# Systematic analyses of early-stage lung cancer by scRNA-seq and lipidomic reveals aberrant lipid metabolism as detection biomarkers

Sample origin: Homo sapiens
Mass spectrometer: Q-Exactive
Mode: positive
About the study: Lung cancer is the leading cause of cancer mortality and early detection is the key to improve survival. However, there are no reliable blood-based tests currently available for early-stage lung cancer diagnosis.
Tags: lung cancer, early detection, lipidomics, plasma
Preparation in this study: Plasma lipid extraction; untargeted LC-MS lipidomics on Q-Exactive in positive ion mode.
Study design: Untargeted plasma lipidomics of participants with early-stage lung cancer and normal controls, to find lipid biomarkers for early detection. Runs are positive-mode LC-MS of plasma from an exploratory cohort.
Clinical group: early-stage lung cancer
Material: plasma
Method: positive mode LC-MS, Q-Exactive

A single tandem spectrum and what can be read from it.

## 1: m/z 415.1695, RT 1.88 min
415.1702:30[C22H27N2O4S+ (precursor)]  370.1109:3  310.0905:4
232.0949:8  179.0358:8  178.0324:90[C9H8NOS+]
150.0374:10[C8H8NS+]  137.0598:4  130.1591:6[C8H20N+]
121.0653:3  119.0859:6[C9H11+]  113.0603:3
111.0445:2  109.1022:2  107.0859:3
102.1284:15[C6H16N+]  97.0653:4  95.0861:3
88.1128:30[C5H14N+]  84.0814:3  74.0971:4
72.0814:4  60.0814:3  59.0613:100[C2H7N2+]
Annotation: [M+H]+ of C22H26N2O4S, probably Diltiazem, COc1ccc(C2Sc3ccccc3N(CCN(C)C)C(=O)C2OC(C)=O)cc1. Class: Benzothiazepines.
Candidates for C22H26N2O4S [M+H]+, with the chance of each: Diltiazem, COc1ccc(C2Sc3ccccc3N(CCN(C)C)C(=O)C2OC(C)=O)cc1 (80%); COc1ccc(C2Sc3ccccc3N(C(C)N(C)C)C(=O)C2OC(C)=O)cc1 (5%); other (15%)
